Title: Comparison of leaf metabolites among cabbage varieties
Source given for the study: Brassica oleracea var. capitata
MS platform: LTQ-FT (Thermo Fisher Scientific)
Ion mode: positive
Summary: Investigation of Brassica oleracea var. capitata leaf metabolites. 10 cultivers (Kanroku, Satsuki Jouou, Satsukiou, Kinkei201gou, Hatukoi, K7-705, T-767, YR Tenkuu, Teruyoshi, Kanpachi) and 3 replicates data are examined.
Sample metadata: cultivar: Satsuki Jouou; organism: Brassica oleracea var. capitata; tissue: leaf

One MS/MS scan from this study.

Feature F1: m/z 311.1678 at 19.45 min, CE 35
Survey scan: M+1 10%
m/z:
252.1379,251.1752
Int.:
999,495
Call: [M]+ of C16H24NO5; best candidate, uncertain: Sinapine, COc1cc(C=CC(=O)OCC[N+](C)(C)C)cc(OC)c1O. What was isolated is the M+1 isotope of that ion. (p = 0.61)
